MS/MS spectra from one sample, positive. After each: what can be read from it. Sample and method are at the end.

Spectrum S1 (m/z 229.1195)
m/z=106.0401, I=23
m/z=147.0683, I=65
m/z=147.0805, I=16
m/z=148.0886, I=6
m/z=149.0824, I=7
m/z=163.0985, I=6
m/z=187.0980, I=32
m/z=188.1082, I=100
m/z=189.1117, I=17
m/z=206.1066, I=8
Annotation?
Ion formula probably C11H13N6+. Much of the strong signal is not assigned to this ion. RT = 553 s

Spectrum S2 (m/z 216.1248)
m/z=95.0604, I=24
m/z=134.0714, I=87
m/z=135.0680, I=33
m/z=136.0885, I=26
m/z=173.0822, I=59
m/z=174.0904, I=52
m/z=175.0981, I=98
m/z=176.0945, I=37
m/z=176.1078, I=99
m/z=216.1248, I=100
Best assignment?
By mass alone: 95.0604 C5H7N2+. No confident formula. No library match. RT = 555 s

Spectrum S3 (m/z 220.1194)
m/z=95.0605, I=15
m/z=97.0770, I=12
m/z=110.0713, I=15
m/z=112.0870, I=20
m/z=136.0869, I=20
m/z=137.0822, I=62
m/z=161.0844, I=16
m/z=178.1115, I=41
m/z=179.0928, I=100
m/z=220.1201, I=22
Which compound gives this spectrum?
Ion formula probably C10H14N5O+. (p = 0.88). RT = 560 s.
Peaks: 95.0605 C5H7N2+; 97.0770 C5H9N2+; 110.0713 C5H8N3+; 112.0870 C5H10N3+; 136.0869 C7H10N3+ loss of C3H4N2O; 137.0822 C6H9N4+ loss of C4H5NO; 179.0928 C8H11N4O+ loss of C2H3N; 220.1201 precursor

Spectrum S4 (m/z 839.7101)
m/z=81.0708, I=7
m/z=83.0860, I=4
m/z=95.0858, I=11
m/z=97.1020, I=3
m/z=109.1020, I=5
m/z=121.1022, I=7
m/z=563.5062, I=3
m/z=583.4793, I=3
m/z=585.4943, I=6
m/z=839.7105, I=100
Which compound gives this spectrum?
Ion formula probably C52H96NaO6+. RT = 567 s.
Peaks: 81.0708 C6H9+; 83.0860 C6H11+; 95.0858 C7H11+; 97.1020 C7H13+; 109.1020 C8H13+; 121.1022 C9H13+; 839.7105 precursor

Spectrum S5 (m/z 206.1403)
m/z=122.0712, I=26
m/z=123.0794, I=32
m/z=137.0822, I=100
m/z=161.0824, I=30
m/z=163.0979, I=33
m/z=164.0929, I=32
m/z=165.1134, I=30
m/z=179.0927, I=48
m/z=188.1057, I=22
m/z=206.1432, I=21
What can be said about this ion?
Ion formula probably C10H16N5+. (p = 0.68). RT = 568 s.
Peaks: 122.0712 C6H8N3+ loss of C4H8N2; 137.0822 C6H9N4+ loss of C4H7N; 161.0824 C8H9N4+ loss of C2H7N; 163.0979 C8H11N4+ loss of C2H5N; 164.0929 C7H10N5+ loss of C3H6; 165.1134 C8H13N4+ loss of C2H3N

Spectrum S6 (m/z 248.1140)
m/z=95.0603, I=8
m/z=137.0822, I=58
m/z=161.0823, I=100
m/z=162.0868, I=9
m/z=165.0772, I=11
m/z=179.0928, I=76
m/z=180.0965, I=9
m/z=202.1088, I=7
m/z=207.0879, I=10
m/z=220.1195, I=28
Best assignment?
Ion formula probably C11H14N5O2+. (p = 0.61). RT = 568 s.
Peaks: 95.0603 C5H7N2+; 137.0822 C6H9N4+; 161.0823 C8H9N4+ loss of C3H5NO2; 165.0772 C7H9N4O+ loss of C4H5NO; 179.0928 C8H11N4O+ loss of C3H3NO; 202.1088 C10H12N5+ loss of CH2O2; 207.0879 C9H11N4O2+ loss of C2H3N; 220.1195 C10H14N5O+ loss of CO

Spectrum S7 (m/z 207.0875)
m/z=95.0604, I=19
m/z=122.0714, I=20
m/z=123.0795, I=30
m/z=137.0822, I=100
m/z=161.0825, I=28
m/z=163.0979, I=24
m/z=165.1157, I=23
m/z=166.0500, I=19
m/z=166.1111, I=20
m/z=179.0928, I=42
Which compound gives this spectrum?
Ion formula probably C9H11N4O2+. (p = 0.63). RT = 571 s.
Peaks: 95.0604 C5H7N2+; 122.0714 C6H8N3+ loss of C3H3NO2; 137.0822 C6H9N4+ loss of C3H2O2; 161.0825 C8H9N4+ loss of CH2O2; 163.0979 C8H11N4+ loss of CO2; 179.0928 C8H11N4O+ loss of CO

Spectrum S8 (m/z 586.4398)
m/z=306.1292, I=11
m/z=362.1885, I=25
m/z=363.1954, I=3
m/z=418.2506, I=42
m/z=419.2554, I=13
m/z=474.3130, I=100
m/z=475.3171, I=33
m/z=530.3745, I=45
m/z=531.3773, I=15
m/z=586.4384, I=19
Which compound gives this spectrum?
Likely formula C36H60NO3P ([M+H]+, ion C36H61NO3P+). Class: Benzene and substituted derivatives. (p = 0.83). RT = 572 s.
Peaks: 362.1885 C20H29NO3P+; 418.2506 C24H37NO3P+; 474.3130 C28H45NO3P+; 530.3745 C32H53NO3P+ loss of C4H8; 586.4384 precursor
Chance of each structure for C36H60NO3P [M+H]+: CCCCN(CCCC)P(=O)(Oc1ccc(C(C)(C)C)cc1C(C)(C)C)Oc1ccc(C(C)(C)C)cc1C(C)(C)C (in silico), p=11%; CC(C)(C)c1cc(C(C)(C)C)c(OP(N)(=O)Oc2c(C(C)(C)C)cc(C(C)(C)C)cc2C(C)(C)C)c(C(C)(C)C)c1 (in silico), p=3%; none of these, p=86%

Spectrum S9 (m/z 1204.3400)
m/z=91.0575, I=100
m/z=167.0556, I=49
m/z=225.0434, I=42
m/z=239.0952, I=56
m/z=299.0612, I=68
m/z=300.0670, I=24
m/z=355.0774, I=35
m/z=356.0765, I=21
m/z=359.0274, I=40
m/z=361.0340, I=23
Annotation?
Likely siloxane background ion. (p = 0.95). RT = 574 s

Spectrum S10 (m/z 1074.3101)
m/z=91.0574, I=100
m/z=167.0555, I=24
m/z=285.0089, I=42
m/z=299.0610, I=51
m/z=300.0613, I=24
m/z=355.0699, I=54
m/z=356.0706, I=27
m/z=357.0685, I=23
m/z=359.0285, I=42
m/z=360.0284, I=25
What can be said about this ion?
Likely siloxane background ion. (p = 0.95). RT = 576 s

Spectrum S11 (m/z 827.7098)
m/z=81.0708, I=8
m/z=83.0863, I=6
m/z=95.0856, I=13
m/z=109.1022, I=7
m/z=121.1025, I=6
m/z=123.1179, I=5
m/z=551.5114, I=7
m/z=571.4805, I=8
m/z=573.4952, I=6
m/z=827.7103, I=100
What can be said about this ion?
Ion formula probably C51H96NaO6+. The call may need more than this one scan. (p = 0.50). RT = 578 s.
Peaks: 81.0708 C6H9+; 83.0863 C6H11+; 95.0856 C7H11+; 109.1022 C8H13+; 121.1025 C9H13+; 123.1179 C9H15+; 551.5114 C37H68NaO+; 827.7103 precursor

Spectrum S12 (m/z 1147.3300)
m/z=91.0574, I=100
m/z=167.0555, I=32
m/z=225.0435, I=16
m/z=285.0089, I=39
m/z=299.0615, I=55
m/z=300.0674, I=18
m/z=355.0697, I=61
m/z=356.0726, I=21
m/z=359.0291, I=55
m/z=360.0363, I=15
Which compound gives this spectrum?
Likely siloxane background ion. (p = 0.95). RT = 578 s

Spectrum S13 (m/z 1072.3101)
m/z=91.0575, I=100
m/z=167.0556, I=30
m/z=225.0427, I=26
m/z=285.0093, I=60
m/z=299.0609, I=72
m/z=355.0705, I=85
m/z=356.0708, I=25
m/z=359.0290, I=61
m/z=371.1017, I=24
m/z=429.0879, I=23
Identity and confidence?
Likely siloxane background ion. (p = 0.95). RT = 580 s

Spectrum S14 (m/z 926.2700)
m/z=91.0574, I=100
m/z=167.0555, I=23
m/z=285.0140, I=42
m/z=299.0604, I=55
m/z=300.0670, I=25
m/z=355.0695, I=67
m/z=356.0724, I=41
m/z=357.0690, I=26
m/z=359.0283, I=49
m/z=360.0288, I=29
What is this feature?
Likely siloxane background ion. (p = 0.95). RT = 580 s

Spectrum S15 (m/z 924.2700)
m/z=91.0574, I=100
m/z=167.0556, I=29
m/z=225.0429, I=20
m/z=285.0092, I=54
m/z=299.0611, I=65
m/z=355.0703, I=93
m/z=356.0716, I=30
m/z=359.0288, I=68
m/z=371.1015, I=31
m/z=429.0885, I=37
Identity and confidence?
Likely siloxane background ion. (p = 0.95). RT = 580 s

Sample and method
Acquired on: Q Exactive
Run type: blank
Study: hair follicles propimycin detection
Keywords: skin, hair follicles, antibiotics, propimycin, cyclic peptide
